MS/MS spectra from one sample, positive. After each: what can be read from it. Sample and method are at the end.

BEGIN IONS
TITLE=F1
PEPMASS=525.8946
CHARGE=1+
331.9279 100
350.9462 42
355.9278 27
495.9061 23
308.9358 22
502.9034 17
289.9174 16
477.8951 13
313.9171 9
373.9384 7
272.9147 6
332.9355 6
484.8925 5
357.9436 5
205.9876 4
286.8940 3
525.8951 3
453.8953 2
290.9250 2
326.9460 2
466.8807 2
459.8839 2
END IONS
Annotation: Likely inorganic or metal-containing ion. Estimated probability 0.80. Eluted at 42.4 min.

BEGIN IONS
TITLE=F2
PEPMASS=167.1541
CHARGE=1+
167.1543 100 precursor
110.0838 1
111.0916 1 C6H11N2+ (loss of C4H8)
END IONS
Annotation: The ion is C10H19N2+. This scan alone may not settle the call. Estimated probability 0.97. Eluted at 43.3 min.

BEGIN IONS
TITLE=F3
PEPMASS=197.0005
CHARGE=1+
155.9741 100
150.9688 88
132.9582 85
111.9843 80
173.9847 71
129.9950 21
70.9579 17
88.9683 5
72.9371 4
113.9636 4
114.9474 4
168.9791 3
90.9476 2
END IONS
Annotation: Likely inorganic or metal-containing ion. Estimated probability 0.80. Eluted at 42.5 min.

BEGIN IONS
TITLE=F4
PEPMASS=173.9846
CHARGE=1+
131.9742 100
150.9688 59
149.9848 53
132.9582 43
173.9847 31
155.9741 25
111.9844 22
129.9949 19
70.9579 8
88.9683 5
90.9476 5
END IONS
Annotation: Likely inorganic or metal-containing ion. Estimated probability 0.80. Eluted at 43.9 min.

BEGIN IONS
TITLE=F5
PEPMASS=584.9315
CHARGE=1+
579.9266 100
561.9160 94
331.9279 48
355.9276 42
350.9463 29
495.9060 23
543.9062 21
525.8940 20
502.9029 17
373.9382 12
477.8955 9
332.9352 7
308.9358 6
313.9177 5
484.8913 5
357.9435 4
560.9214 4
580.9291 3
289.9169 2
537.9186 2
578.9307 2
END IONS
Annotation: Likely inorganic or metal-containing ion. Estimated probability 0.65. Eluted at 42.4 min.

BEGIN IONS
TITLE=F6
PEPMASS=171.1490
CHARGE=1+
171.1491 100 precursor
89.0709 85 C3H9N2O+ (loss of C6H10)
72.0444 62 C3H6NO+ (loss of C6H13N)
147.9450 37
129.9345 20
88.9079 19
83.0855 18 C6H11+ (loss of C3H8N2O)
129.9950 11
112.0950 10
131.9743 9
70.9579 6
149.9849 5
55.0546 5 C4H7+ (loss of C5H12N2O)
106.9184 4
88.9684 3
111.0917 3
129.9790 3
165.9554 3
END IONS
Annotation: C9H19N2O+; most likely C9H18N2O as [M+H]+. No structure assigned. This scan alone may not settle the call. Estimated probability 0.85. Eluted at 43.1 min.
Possible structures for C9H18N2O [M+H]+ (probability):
- 3-Cyclohexyl-1,1-dimethylurea, CN(C)C(=O)NC1CCCCC1 0.26
- none of these 0.74

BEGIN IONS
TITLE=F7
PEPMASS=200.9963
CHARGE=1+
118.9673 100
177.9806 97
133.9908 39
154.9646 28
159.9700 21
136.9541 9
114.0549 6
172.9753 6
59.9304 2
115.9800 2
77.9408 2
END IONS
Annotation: Likely inorganic or metal-containing ion. Estimated probability 0.80. Eluted at 42.8 min.

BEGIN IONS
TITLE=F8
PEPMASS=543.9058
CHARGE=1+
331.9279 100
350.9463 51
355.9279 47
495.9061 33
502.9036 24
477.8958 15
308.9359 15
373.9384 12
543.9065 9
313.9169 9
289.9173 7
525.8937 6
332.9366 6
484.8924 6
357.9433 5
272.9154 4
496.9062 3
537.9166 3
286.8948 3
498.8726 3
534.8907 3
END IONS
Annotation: Likely inorganic or metal-containing ion. Estimated probability 0.80. Eluted at 42.4 min.

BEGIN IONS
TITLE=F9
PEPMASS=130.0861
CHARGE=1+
89.0596 100 C4H9O2+ (loss of C2H3N)
87.0039 17
86.0058 13
88.1120 5
107.0702 2
END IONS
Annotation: Ion formula probably C6H12NO2+. This spectrum alone may not be enough to confirm it. Estimated probability 0.82. Eluted at 43.8 min.

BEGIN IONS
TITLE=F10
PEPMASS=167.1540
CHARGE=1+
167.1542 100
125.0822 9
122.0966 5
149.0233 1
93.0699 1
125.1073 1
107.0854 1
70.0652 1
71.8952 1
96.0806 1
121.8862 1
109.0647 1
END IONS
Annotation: Ion formula probably C10H19N2+. Eluted at 45.0 min.

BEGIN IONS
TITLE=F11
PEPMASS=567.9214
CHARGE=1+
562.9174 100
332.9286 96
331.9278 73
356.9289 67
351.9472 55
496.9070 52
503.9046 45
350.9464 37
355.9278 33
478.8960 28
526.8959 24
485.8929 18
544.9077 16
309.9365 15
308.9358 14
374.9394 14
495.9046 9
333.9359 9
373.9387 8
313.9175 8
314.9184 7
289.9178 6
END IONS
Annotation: Likely inorganic or metal-containing ion. Estimated probability 0.80. Eluted at 42.4 min.

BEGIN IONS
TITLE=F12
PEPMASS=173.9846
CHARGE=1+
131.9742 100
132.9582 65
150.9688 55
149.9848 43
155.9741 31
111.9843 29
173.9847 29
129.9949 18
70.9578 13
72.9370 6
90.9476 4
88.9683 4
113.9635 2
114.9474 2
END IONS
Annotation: Likely inorganic or metal-containing ion. Estimated probability 0.80. Eluted at 42.5 min.

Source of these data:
Organism or sample type: Mus musculus
Acquired on: Thermo Exactive Plus Orbitrap
Material: bone marrow-derived macrophages
Method: HILIC, positive mode
Time: 9 h
Treatment: cystine starvation plus LPS
Genotype: wild type
Sample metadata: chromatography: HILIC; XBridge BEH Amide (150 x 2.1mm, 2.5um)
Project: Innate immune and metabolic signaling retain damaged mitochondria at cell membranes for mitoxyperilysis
